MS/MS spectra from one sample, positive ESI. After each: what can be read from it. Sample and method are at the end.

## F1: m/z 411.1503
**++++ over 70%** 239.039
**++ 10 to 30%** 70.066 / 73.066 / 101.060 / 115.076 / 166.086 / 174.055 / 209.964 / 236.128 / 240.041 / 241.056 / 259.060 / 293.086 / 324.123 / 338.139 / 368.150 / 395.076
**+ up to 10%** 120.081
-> Low-mass fragments fit 120.081 C8H10N+, 115.076 C6H11O2+, 101.060 C5H9O2+. It comes off at 3.9 min.

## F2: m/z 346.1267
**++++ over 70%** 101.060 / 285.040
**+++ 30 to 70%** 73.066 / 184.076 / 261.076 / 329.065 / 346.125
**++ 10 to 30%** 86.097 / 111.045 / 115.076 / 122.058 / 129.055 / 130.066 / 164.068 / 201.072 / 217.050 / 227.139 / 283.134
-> Low-mass fragments fit 129.055 C6H9O3+, 101.060 C5H9O2+, 86.097 C5H12N+. Formula candidates: C18H20NO6+ (67% of fragment height). It comes off at 3.9 min.

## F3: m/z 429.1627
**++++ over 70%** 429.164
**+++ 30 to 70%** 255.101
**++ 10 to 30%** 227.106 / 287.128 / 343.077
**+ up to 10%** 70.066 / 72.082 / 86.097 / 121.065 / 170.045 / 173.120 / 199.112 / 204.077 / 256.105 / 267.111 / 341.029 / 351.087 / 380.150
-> Neutral losses: C6H10O5 to 267.111. Low-mass fragments fit 121.065 C8H9O+, 86.097 C5H12N+, 72.082 C4H10N+. It comes off at 4.2 min.

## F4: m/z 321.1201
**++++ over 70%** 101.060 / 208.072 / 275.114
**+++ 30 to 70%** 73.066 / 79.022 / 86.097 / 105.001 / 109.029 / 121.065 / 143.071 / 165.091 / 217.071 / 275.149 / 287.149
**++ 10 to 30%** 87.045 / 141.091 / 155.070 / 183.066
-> Low-mass fragments fit 121.065 C8H9O+, 109.029 C6H5O2+, 101.060 C5H9O2+. It comes off at 4.5 min.

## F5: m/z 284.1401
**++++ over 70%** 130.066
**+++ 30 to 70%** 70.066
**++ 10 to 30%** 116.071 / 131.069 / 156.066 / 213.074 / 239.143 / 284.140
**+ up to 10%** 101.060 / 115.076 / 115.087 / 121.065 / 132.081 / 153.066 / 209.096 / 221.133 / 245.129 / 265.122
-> [M+H]+ of C16H17N3O2; a weak lead is cyclo(L-Trp-L-Pro), O=C1NC(Cc2c[nH]c3ccccc23)C(=O)N2CCCC12 or something close to it. It comes off at 4.1 min.
Chance of each structure for C16H17N3O2 [M+H]+: 0.34 cyclo(L-Trp-L-Pro), O=C1NC(Cc2c[nH]c3ccccc23)C(=O)N2CCCC12; 0.66 something else

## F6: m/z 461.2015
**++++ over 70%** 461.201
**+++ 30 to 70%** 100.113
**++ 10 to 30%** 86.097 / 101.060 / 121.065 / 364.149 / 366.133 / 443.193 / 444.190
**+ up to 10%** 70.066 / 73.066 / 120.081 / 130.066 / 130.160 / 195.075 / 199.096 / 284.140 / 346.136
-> Neutral losses: H2O to 443.193. Low-mass fragments fit 121.065 C8H9O+, 101.060 C5H9O2+, 100.113 C6H14N+. It comes off at 4.1 min.

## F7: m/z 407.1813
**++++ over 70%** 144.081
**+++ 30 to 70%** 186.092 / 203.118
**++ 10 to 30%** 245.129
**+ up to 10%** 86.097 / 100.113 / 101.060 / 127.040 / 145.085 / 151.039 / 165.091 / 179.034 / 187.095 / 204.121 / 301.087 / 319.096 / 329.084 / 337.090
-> Neutral losses: C6H10O5 to 245.129. Low-mass fragments fit 144.081 C10H10N+, 101.060 C5H9O2+, 100.113 C6H14N+. It comes off at 4.2 min.

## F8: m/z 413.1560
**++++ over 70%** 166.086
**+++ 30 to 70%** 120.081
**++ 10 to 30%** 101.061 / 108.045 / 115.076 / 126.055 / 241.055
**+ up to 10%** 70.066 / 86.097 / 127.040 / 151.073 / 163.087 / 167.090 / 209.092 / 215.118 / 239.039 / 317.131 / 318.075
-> Low-mass fragments fit 126.055 C6H8NO2+, 120.081 C8H10N+, 101.061 C5H9O2+. Often a marker: 120.081 (phenylalanine immonium); isomers are possible. It comes off at 3.8 min.

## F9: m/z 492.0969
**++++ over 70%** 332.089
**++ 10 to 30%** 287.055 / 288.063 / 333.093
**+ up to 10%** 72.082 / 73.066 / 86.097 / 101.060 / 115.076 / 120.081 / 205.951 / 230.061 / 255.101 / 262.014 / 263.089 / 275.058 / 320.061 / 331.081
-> Low-mass fragments fit 120.081 C8H10N+, 72.082 C4H10N+. It comes off at 4.3 min.

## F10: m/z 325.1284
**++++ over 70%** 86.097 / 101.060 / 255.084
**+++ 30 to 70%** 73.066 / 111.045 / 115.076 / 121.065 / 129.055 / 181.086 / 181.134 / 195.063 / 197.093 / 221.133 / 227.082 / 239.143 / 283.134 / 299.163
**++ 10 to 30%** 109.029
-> Low-mass fragments fit 111.045 C6H7O2+, 101.060 C5H9O2+, 86.097 C5H12N+. Often a marker: 86.097 (leucine or isoleucine immonium); isomers are possible. It comes off at 4.1 min.

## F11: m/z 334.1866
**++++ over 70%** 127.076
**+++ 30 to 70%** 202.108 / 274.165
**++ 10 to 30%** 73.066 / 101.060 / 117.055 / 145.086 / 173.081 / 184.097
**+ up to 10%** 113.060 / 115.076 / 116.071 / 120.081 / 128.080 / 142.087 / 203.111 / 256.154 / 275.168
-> Best ion formula, uncertain: C15H28NO7+. It comes off at 4.4 min.

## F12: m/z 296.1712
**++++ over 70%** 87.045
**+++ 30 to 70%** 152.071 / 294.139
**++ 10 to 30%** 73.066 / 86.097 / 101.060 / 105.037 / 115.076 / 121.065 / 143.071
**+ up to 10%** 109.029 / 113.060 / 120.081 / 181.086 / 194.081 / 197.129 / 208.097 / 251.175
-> Low-mass fragments fit 115.076 C6H11O2+, 87.045 C4H7O2+, 86.097 C5H12N+. Often a marker: 86.097 (leucine or isoleucine immonium); isomers are possible. It comes off at 4.5 min.

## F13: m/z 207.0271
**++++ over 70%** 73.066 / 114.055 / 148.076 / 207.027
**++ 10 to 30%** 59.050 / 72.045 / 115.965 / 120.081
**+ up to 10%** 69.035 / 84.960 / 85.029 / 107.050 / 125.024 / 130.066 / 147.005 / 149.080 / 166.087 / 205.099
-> Neutral losses: C3H9NO2 to 115.965. Low-mass fragments fit 125.024 C6H5O3+, 85.029 C4H5O2+, 72.045 C3H6NO+. It comes off at 4.2 min.

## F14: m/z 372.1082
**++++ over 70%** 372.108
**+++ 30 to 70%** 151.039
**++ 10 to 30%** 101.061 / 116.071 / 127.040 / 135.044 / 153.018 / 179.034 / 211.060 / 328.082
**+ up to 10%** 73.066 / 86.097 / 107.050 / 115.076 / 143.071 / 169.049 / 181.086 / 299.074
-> Best ion formula, uncertain: C19H18NO7+. It comes off at 4.0 min.

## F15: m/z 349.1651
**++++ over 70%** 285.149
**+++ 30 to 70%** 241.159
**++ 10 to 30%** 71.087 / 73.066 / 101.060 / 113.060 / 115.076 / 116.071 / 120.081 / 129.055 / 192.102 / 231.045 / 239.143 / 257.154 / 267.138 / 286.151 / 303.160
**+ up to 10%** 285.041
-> Neutral losses: CH2O2 to 303.160. Low-mass fragments fit 120.081 C8H10N+, 113.060 C6H9O2+, 101.060 C5H9O2+. Formula candidates: C20H21N4O2+ (76% of fragment height). It comes off at 3.9 min.

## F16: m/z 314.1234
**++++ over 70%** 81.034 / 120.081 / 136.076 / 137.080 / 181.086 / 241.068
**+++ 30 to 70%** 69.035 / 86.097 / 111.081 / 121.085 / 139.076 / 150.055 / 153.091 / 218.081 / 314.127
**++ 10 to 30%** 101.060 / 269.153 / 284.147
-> Low-mass fragments fit 136.076 C8H10NO+, 120.081 C8H10N+, 81.034 C5H5O+. Often a marker: 136.076 (tyrosine immonium), 120.081 (phenylalanine immonium); isomers are possible. It comes off at 4.0 min.

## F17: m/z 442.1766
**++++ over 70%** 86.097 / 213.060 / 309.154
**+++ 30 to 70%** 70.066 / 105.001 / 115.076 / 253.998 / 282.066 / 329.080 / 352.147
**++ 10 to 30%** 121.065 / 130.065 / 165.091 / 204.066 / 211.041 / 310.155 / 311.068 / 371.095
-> Low-mass fragments fit 115.076 C6H11O2+, 86.097 C5H12N+, 70.066 C4H8N+. Often a marker: 70.066 (proline immonium); isomers are possible. It comes off at 3.8 min.

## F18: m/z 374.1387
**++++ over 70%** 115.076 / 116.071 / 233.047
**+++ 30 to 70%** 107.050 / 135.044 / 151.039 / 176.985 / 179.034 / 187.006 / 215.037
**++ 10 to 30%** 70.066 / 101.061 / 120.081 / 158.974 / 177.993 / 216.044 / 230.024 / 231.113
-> Low-mass fragments fit 116.071 C5H10NO2+, 115.076 C6H11O2+, 107.050 C7H7O+. It comes off at 3.8 min.

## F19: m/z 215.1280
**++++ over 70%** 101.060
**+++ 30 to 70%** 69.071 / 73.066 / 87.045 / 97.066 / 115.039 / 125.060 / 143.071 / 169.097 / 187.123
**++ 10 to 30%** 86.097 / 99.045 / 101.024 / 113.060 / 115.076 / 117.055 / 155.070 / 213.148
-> Neutral losses: C6H10O4 to 69.071. Low-mass fragments fit 101.060 C5H9O2+, 97.066 C6H9O+, 73.066 C4H9O+. It comes off at 3.9 min.

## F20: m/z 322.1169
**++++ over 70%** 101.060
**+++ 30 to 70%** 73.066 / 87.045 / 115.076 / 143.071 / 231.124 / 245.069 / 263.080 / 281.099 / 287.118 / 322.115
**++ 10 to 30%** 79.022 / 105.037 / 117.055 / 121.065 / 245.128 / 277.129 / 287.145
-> Low-mass fragments fit 115.076 C6H11O2+, 101.060 C5H9O2+, 73.066 C4H9O+. It comes off at 4.0 min.

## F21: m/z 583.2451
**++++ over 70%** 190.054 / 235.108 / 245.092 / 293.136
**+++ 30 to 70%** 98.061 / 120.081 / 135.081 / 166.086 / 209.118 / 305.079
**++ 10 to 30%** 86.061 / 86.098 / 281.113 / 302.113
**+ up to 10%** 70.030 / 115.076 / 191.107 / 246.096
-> Low-mass fragments fit 135.081 C9H11O+, 120.081 C8H10N+, 98.061 C5H8NO+. Often a marker: 120.081 (phenylalanine immonium); isomers are possible. It comes off at 4.5 min.

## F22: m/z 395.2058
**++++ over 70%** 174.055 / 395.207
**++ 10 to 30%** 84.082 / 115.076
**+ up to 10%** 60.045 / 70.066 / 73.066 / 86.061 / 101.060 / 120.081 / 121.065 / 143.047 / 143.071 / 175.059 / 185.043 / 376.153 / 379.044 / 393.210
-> Low-mass fragments fit 115.076 C6H11O2+, 84.082 C5H10N+, 70.066 C4H8N+. It comes off at 4.3 min.

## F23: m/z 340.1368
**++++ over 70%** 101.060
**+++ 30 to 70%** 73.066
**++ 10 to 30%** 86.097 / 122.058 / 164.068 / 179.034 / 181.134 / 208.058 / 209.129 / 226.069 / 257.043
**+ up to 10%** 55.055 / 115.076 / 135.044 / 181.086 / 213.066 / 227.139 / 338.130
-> Low-mass fragments fit 101.060 C5H9O2+, 86.097 C5H12N+, 73.066 C4H9O+. Often a marker: 86.097 (leucine or isoleucine immonium); isomers are possible. Formula candidates: C14H23NNaO7+ (66% of fragment height). It comes off at 4.0 min.

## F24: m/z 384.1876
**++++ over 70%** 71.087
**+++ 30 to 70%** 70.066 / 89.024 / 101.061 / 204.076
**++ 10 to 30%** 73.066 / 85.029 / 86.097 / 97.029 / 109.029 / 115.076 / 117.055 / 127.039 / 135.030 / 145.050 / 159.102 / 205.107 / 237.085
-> Low-mass fragments fit 127.039 C6H7O3+, 101.061 C5H9O2+, 89.024 C3H5O3+. It comes off at 4.1 min.

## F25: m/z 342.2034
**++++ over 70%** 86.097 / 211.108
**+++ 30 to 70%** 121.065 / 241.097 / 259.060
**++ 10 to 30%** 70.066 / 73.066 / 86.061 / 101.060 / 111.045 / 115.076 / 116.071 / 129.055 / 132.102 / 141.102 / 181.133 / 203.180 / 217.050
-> Low-mass fragments fit 121.065 C8H9O+, 86.097 C5H12N+, 86.061 C4H8NO+. Often a marker: 86.097 (leucine or isoleucine immonium); isomers are possible. It comes off at 4.5 min.

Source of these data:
Organism: Fusarium fujikuroi
Acquired on: Q Exactive
Study design: Fusarium fujikuroi was grown in high- or low-nitrogen ICI medium, with or without conditioned medium from Ralstonia solanacearum GMI1000 or its ralsolamycin-deficient ΔrmyA mutant. The study asks how the bacterial lipopeptide ralsolamycin changes fungal secondary metabolite production.
Run details: treatment: conditioned medium of R. solanacearum GMI1000 (ralsolamycin producer); medium: low-nitrogen ICI medium (6 mM NH4NO3); material: culture extract
Title: Fusarium
